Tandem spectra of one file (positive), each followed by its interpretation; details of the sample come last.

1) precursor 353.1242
strong (>30%): 353.1241 [precursor]
medium (5-30%): 197.1147 [C9H18NaO3+ loss of C3H8O5S] 215.1254 [C9H20NaO4+ loss of C3H6O4S] 255.1567 [C12H24NaO4+ loss of H2O4S]
weak (<5%): 139.0729 [C6H12NaO2+] 157.0835 [C6H14NaO3+ loss of C6H12O5S] 160.9878 [C3H6NaO4S+ loss of C9H20O4] 178.9984 237.0403 [C6H14NaO6S+ loss of C6H12O2] 335.1192
Call: C12H26NaO8S+; most likely C12H26O8S as [M+Na]+. No structure assigned. Confidence 0.74. Retention time: 181 s.

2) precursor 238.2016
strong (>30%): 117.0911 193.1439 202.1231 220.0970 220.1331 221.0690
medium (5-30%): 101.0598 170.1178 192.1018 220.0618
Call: Best ion formula, uncertain: C11H28NO4+. This scan alone may not settle the call. Retention time: 202 s.

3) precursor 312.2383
strong (>30%): 75.0443 [C3H7O2+] 133.0859 [C6H13O3+ loss of C8H21NO3] 267.1802 [C12H27O6+ loss of C2H7N]
medium (5-30%): 115.0754 [C6H11O2+ loss of C8H23NO4] 117.0910 [C6H13O2+ loss of C8H21NO4] 151.0964 [C6H15O4+ loss of C8H19NO2] 173.1170 191.1276 209.1384 [C9H21O5+ loss of C5H13NO] 294.1346
Call: C14H34NO6+; most likely C14H30O6 as [M+NH4]+. No structure assigned. This scan alone may not settle the call. Confidence 0.82. Retention time: 209 s.

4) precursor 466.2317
strong (>30%): 83.0493 [C5H7O+]
medium (5-30%): 81.0700 [C6H9+] 87.0442 [C4H7O2+] 101.0598 [C5H9O2+] 120.9954 [C3H5O3S+] 127.0753 [C7H11O2+] 129.0910 [C7H13O2+] 141.0910 [C8H13O2+] 207.0321 [C7H11O5S+] 449.2060 [C17H37O11S+ loss of NH3]
Call: Best ion formula, uncertain: C17H40NO11S+. Confidence 0.68. Retention time: 204 s.

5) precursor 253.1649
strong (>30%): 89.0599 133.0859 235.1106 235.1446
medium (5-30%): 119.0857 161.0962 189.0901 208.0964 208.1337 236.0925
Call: By mass alone: 133.0859 C6H13O3+, 89.0599 C4H9O2+. Retention time: 190 s.

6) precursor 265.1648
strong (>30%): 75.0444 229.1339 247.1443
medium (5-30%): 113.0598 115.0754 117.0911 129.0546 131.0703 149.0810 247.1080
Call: By mass alone: 149.0810 C6H13O4+, 131.0703 C6H11O3+, 117.0911 C6H13O2+, 115.0754 C6H11O2+, 75.0444 C3H7O2+. Retention time: 199 s.

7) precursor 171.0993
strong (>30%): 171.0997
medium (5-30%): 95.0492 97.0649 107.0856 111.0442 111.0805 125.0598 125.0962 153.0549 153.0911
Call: Ion formula C7H16NaO3+; adduct and structure open. Another ion of the same compound would help confirm this. Retention time: 195 s.

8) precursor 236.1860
strong (>30%): 115.0755 [C6H11O2+ loss of C5H15NO2] 117.0911 [C6H13O2+ loss of C5H13NO2] 176.1069 218.1181
medium (5-30%): 97.0649 [C6H9O+ loss of C5H17NO3] 190.0867 190.1222 191.1284 [C9H19O4+ loss of C2H7N] 218.0821 218.1532
Call: C11H26NO4+; most likely C11H22O4 as [M+NH4]+. No structure assigned. Confidence 0.82. Retention time: 195 s.

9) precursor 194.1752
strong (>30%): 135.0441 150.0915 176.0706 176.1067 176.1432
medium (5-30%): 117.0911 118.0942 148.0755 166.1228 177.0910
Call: No annotation. Retention time: 191 s.

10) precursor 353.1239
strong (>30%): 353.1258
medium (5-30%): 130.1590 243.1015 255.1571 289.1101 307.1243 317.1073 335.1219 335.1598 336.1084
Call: Best ion formula, uncertain: C12H26NaO8S+. Retention time: 187 s.

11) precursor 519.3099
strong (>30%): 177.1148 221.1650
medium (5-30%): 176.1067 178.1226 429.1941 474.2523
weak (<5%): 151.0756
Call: Precursor loses C2H7N to 474.2523. Tentative formulas, best first: C25H47N2O7S+ (90% of fragment height). Retention time: 179 s.

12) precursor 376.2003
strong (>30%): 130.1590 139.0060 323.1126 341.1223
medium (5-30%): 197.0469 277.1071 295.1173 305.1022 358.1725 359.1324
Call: Probably not a sample metabolite as such: calcium adduct ion, CaC16H34NO6+. Confidence 0.67. Retention time: 185 s.

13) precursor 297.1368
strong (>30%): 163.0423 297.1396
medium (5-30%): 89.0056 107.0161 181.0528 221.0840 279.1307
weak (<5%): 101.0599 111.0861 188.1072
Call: Tentative formulas, best first: C12H25O6S+ (60% of fragment height). Retention time: 177 s.

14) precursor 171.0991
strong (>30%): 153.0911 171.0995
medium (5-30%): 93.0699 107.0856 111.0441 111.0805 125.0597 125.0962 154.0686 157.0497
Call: Best ion formula, uncertain: C7H16NaO3+. Another ion of the same compound would help confirm this. Retention time: 201 s.

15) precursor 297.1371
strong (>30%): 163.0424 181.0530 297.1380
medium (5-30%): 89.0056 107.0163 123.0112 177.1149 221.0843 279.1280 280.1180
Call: No annotation. Retention time: 187 s.

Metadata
Source given for the study: environmental samples
Mass spectrometer: Q Exactive
Preparation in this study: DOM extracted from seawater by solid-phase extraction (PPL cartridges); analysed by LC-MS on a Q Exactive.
Study design: Non-targeted metabolomics of dissolved organic matter extracted from coral reef seawater in Curacao. The runs are environmental samples with blanks and a pooled QC, and no experimental groups are defined.
Sample metadata: material: coral reef seawater dissolved organic matter; extract: solid-phase extraction (PPL); setting: coral reef; method: Q Exactive LC-MS
Study: DOM - Curacao Coral Reef
